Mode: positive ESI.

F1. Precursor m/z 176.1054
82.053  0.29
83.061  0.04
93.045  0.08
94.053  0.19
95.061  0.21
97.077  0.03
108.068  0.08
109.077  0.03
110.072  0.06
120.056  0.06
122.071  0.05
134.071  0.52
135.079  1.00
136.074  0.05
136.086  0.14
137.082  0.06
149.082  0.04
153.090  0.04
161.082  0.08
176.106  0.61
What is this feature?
By mass alone: 134.071 C7H8N3+, 122.071 C6H8N3+, 120.056 C6H6N3+, 110.072 C5H8N3+. Observed at 423 s.

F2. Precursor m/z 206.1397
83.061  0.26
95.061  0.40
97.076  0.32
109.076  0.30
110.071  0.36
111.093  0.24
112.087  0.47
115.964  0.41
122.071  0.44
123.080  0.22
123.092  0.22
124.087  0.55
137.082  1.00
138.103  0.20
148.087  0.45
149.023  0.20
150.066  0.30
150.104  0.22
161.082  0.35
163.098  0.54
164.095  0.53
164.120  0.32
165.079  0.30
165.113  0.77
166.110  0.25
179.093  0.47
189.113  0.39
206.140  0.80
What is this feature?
Tentative composition C10H16N5+. Observed at 405 s.
Annotated peaks: 206.140 precursor; 189.113 C10H13N4+ (loss of NH3); 165.113 C8H13N4+ (loss of C2H3N); 163.098 C8H11N4+ (loss of C2H5N); 161.082 C8H9N4+ (loss of C2H7N); 148.087 C8H10N3+ (loss of C2H6N2); 138.103 C7H12N3+ (loss of C3H4N2); 137.082 C6H9N4+ (loss of C4H7N); 124.087 C6H10N3+ (loss of C4H6N2); 123.092 C7H11N2+ (loss of C3H5N3); 123.080 C6H9N3+•; 122.071 C6H8N3+ (loss of C4H8N2); 112.087 C5H10N3+ (loss of C5H6N2); 110.071 C5H8N3+ (loss of C5H8N2); 109.076 C6H9N2+ (loss of C4H7N3); 97.076 C5H9N2+ (loss of C5H7N3); 95.061 C5H7N2+ (loss of C5H9N3); 83.061 C4H7N2+ (loss of C6H9N3)

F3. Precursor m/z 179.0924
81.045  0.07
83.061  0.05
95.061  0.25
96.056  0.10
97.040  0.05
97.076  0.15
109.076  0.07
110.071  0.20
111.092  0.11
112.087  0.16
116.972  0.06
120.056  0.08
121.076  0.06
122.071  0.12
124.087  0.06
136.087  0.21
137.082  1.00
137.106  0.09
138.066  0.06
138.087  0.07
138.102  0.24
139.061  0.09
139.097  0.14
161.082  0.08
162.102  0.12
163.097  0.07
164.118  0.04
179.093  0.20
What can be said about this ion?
Ion C8H11N4O+, likely [M+H]+ of C8H10N4O; structure open. Observed at 414 s.
Annotated peaks: 179.093 precursor; 161.082 C8H9N4+ (loss of H2O); 139.061 C5H7N4O+ (loss of C3H4); 138.066 C6H8N3O+ (loss of C2H3N); 137.082 C6H9N4+ (loss of C2H2O); 136.087 C7H10N3+ (loss of HNCO); 124.087 C6H10N3+ (loss of C2HNO); 122.071 C6H8N3+ (loss of C2H3NO); 121.076 C7H9N2+ (loss of CH2N2O); 120.056 C6H6N3+ (loss of C2H5NO); 112.087 C5H10N3+ (loss of C3HNO); 111.092 C6H11N2+ (loss of C2N2O); 110.071 C5H8N3+ (loss of C3H3NO); 109.076 C6H9N2+ (loss of C2H2N2O); 97.076 C5H9N2+ (loss of C3H2N2O); 97.040 C4H5N2O+ (loss of C4H6N2); 96.056 C4H6N3+ (loss of C4H5NO); 95.061 C5H7N2+ (loss of C3H4N2O); 83.061 C4H7N2+ (loss of C4H4N2O); 81.045 C4H5N2+ (loss of C4H6N2O)

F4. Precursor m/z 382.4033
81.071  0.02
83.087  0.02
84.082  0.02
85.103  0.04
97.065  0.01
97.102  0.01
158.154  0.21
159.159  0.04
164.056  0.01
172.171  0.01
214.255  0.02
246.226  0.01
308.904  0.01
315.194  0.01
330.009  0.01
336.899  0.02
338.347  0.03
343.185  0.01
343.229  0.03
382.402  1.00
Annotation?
Tentative formulas, best first: C25H52NO+, score 0.54. If right, neutral C25H51NO, [M+H]+. Under C25H52NO+: fragments: 158.154 C9H20NO+, 97.102 C7H13+, 97.065 C6H9O+, 84.082 C5H10N+, 83.087 C6H11+. Observed at 428 s.

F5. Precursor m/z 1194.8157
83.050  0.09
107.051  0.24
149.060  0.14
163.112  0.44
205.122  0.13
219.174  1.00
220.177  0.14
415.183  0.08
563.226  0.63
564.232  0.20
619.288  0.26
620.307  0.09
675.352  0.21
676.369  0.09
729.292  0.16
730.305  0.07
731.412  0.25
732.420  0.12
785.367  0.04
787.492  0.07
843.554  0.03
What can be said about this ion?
[M+NH4]+ of C73H108O12, probably Antioxidant 1010, CC(C)(C)c1cc(CCC(=O)OCC(COC(=O)CCc2cc(C(C)(C)C)c(O)c(C(C)(C)C)c2)(COC(=O)CCc2cc(C(C)(C)C)c(O)c(C(C)(C)C)c2)COC(=O)CCc2cc(C(C)(C)C)c(O)c(C(C)(C)C)c2)cc(C(C)(C)C)c1O. This ion alone may not settle the call. Observed at 428 s.
Annotated peaks: 787.492 C52H67O6+; 729.292 C41H45O12+; 675.352 C40H51O9+; 415.183 C16H31O12+; 219.174 C15H23O+; 205.122 C13H17O2+; 163.112 C11H15O+; 149.060 C9H9O2+

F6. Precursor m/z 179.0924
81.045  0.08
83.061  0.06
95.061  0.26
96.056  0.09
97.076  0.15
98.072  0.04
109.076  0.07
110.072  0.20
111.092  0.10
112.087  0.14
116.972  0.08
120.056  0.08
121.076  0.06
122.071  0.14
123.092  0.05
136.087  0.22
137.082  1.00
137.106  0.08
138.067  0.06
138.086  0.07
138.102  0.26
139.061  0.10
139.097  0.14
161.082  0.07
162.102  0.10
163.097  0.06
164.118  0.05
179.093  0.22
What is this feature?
Ion C8H11N4O+, likely [M+H]+ of C8H10N4O; structure open. Observed at 420 s.
Annotated peaks: 179.093 precursor; 161.082 C8H9N4+ (loss of H2O); 139.061 C5H7N4O+ (loss of C3H4); 138.067 C6H8N3O+ (loss of C2H3N); 137.082 C6H9N4+ (loss of C2H2O); 136.087 C7H10N3+ (loss of HNCO); 123.092 C7H11N2+ (loss of CN2O); 122.071 C6H8N3+ (loss of C2H3NO); 121.076 C7H9N2+ (loss of CH2N2O); 120.056 C6H6N3+ (loss of C2H5NO); 112.087 C5H10N3+ (loss of C3HNO); 111.092 C6H11N2+ (loss of C2N2O); 110.072 C5H8N3+ (loss of C3H3NO); 109.076 C6H9N2+ (loss of C2H2N2O); 98.072 C4H8N3+ (loss of C4H3NO); 97.076 C5H9N2+ (loss of C3H2N2O); 96.056 C4H6N3+ (loss of C4H5NO); 95.061 C5H7N2+ (loss of C3H4N2O); 83.061 C4H7N2+ (loss of C4H4N2O); 81.045 C4H5N2+ (loss of C4H6N2O)

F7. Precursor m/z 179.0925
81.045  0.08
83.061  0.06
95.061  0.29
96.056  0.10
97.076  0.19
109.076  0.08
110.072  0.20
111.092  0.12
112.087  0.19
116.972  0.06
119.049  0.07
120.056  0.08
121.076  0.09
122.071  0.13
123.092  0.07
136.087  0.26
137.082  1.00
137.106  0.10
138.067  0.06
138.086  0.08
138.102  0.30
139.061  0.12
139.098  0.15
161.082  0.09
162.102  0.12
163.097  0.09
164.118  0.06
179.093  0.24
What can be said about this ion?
Ion C8H11N4O+, likely [M+H]+ of C8H10N4O; structure open. Observed at 426 s.
Annotated peaks: 179.093 precursor; 161.082 C8H9N4+ (loss of H2O); 139.061 C5H7N4O+ (loss of C3H4); 138.067 C6H8N3O+ (loss of C2H3N); 137.082 C6H9N4+ (loss of C2H2O); 136.087 C7H10N3+ (loss of HNCO); 123.092 C7H11N2+ (loss of CN2O); 122.071 C6H8N3+ (loss of C2H3NO); 121.076 C7H9N2+ (loss of CH2N2O); 120.056 C6H6N3+ (loss of C2H5NO); 112.087 C5H10N3+ (loss of C3HNO); 111.092 C6H11N2+ (loss of C2N2O); 110.072 C5H8N3+ (loss of C3H3NO); 109.076 C6H9N2+ (loss of C2H2N2O); 97.076 C5H9N2+ (loss of C3H2N2O); 96.056 C4H6N3+ (loss of C4H5NO); 95.061 C5H7N2+ (loss of C3H4N2O); 83.061 C4H7N2+ (loss of C4H4N2O); 81.045 C4H5N2+ (loss of C4H6N2O)

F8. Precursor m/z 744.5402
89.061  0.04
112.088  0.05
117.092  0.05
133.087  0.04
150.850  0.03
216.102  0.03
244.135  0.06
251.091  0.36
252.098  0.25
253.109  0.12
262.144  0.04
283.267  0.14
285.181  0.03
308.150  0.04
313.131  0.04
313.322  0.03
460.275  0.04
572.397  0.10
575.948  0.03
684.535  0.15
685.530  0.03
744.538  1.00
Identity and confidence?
By mass alone: 133.087 C6H13O3+, 117.092 C6H13O2+, 89.061 C4H9O2+. Observed at 409 s.

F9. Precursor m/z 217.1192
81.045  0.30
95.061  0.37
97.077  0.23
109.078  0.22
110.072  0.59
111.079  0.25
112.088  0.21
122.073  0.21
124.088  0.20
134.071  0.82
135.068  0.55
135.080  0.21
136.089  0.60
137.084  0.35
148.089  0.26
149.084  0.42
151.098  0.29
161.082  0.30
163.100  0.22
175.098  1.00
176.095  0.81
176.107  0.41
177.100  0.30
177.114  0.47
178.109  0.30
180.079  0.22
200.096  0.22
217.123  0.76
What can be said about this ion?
By mass alone: 134.071 C7H8N3+, 110.072 C5H8N3+, 95.061 C5H7N2+, 81.045 C4H5N2+. Commonly read as 110.072 (histidine immonium), though other structures fit. Observed at 412 s.

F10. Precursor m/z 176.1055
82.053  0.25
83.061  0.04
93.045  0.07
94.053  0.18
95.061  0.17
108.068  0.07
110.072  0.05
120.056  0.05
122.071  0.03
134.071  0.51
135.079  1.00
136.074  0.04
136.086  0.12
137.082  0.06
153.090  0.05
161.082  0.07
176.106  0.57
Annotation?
By mass alone: 134.071 C7H8N3+. Observed at 411 s.

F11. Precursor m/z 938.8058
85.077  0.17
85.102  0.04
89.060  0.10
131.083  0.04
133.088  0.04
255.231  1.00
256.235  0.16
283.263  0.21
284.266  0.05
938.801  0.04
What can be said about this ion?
By mass alone: 89.060 C4H9O2+, 85.077 C4H9N2+. Observed at 401 s.

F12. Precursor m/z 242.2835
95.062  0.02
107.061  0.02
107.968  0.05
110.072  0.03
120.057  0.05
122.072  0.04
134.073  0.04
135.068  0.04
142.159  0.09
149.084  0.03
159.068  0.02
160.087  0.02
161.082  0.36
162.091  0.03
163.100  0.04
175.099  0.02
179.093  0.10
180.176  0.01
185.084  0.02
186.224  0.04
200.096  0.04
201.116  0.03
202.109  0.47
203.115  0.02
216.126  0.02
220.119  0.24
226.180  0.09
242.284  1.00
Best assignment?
Tentative composition C16H36N+. Some main peaks are unassigned, so the spectrum may be mixed. Observed at 423 s.

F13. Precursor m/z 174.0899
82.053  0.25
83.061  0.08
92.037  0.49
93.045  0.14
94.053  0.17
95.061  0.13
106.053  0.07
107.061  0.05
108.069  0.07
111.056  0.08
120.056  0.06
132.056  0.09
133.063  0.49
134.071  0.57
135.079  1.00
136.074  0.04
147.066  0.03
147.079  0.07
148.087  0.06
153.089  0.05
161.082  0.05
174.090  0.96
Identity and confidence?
By mass alone: 134.071 C7H8N3+, 132.056 C7H6N3+, 120.056 C6H6N3+, 107.061 C6H7N2+, 95.061 C5H7N2+. Observed at 405 s.

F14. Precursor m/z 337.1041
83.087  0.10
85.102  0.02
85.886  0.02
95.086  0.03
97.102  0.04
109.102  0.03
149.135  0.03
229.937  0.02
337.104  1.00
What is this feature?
Tentative composition C18H18NaO5+. Observed at 424 s.
Annotated peaks: 337.104 precursor; 109.102 C8H13+; 97.102 C7H13+; 95.086 C7H11+; 85.102 C6H13+; 83.087 C6H11+

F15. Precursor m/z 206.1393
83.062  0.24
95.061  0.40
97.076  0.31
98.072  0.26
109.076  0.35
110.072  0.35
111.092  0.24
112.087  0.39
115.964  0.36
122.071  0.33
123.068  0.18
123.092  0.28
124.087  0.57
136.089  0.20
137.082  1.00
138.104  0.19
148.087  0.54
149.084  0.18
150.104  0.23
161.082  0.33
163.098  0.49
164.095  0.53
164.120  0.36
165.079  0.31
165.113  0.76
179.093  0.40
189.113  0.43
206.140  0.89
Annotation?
Tentative composition C10H16N5+. Observed at 412 s.
Annotated peaks: 206.140 precursor; 165.113 C8H13N4+ (loss of C2H3N); 163.098 C8H11N4+ (loss of C2H5N); 161.082 C8H9N4+ (loss of C2H7N); 148.087 C8H10N3+ (loss of C2H6N2); 137.082 C6H9N4+ (loss of C4H7N); 124.087 C6H10N3+ (loss of C4H6N2); 123.092 C7H11N2+ (loss of C3H5N3); 122.071 C6H8N3+ (loss of C4H8N2); 112.087 C5H10N3+ (loss of C5H6N2); 111.092 C6H11N2+ (loss of C4H5N3); 110.072 C5H8N3+ (loss of C5H8N2); 109.076 C6H9N2+ (loss of C4H7N3); 98.072 C4H8N3+ (loss of C6H8N2); 97.076 C5H9N2+ (loss of C5H7N3); 95.061 C5H7N2+ (loss of C5H9N3)

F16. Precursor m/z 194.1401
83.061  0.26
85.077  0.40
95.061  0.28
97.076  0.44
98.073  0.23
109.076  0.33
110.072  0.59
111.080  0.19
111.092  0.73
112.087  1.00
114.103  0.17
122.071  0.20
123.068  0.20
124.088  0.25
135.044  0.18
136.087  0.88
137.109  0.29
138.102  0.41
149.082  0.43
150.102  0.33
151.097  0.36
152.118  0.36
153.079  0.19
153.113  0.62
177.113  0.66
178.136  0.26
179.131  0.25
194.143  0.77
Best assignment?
Losses from the precursor: NH3 to 177.113, C2H7N to 149.082. Tentative formulas, best first: C9H16N5+, score 0.85. If right, neutral C9H15N5, [M+H]+. Under C9H16N5+: assigned ions: 153.113 C7H13N4+, 152.118 C8H14N3+, 151.097 C7H11N4+, 150.102 C8H12N3+, 149.082 C7H9N4+, 138.102 C7H12N3+, 136.087 C7H10N3+, 122.071 C6H8N3+, 114.103 C5H12N3+, 112.087 C5H10N3+, 111.092 C6H11N2+, 110.072 C5H8N3+, 109.076 C6H9N2+, 97.076 C5H9N2+, 95.061 C5H7N2+, 85.077 C4H9N2+, 83.061 C4H7N2+. Observed at 404 s.

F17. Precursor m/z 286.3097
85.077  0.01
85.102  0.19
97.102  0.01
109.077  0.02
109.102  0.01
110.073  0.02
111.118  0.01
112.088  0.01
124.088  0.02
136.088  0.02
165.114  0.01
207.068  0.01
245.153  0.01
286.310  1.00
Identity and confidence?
Tentative composition C18H40NO+. Observed at 414 s.
Annotated peaks: 286.310 precursor; 109.102 C8H13+ (loss of C10H27NO); 97.102 C7H13+ (loss of C11H27NO); 85.102 C6H13+

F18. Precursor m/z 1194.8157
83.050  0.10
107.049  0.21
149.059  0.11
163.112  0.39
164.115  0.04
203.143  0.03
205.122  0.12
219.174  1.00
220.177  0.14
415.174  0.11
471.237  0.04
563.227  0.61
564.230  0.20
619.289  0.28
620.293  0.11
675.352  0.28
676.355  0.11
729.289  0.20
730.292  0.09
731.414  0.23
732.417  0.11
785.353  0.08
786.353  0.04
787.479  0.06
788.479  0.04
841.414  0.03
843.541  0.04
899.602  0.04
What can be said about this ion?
[M+NH4]+ of C73H108O12, probably Antioxidant 1010, CC(C)(C)c1cc(CCC(=O)OCC(COC(=O)CCc2cc(C(C)(C)C)c(O)c(C(C)(C)C)c2)(COC(=O)CCc2cc(C(C)(C)C)c(O)c(C(C)(C)C)c2)COC(=O)CCc2cc(C(C)(C)C)c(O)c(C(C)(C)C)c2)cc(C(C)(C)C)c1O. Observed at 421 s.
Annotated peaks: 843.541 C52H75O9+; 787.479 C48H67O9+; 786.353 C44H52NO12+; 785.353 C45H53O12+; 731.414 C44H59O9+; 729.289 C41H45O12+; 675.352 C40H51O9+; 415.174 C23H27O7+; 219.174 C15H23O+; 205.122 C13H17O2+; 163.112 C11H15O+; 149.059 C9H9O2+; 107.049 C7H7O+ hydroxybenzyl; 83.050 C5H7O+
Possible structures for C73H108O12 [M+NH4]+ (probability): Antioxidant 1010, CC(C)(C)c1cc(CCC(=O)OCC(COC(=O)CCc2cc(C(C)(C)C)c(O)c(C(C)(C)C)c2)(COC(=O)CCc2cc(C(C)(C)C)c(O)c(C(C)(C)C)c2)COC(=O)CCc2cc(C(C)(C)C)c(O)c(C(C)(C)C)c2)cc(C(C)(C)C)c1O, p=0.84; not listed, p=0.16

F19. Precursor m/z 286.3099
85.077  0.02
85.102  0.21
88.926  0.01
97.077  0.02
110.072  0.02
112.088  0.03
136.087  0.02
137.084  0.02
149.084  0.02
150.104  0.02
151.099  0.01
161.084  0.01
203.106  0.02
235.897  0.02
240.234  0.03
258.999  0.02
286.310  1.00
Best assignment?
Tentative composition C18H40NO+. Observed at 408 s.
Annotated peaks: 286.310 precursor; 85.102 C6H13+

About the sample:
MS platform: Orbitrap (Q-Exactive)
Study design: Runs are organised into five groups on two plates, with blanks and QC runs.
Run details: run type: blank
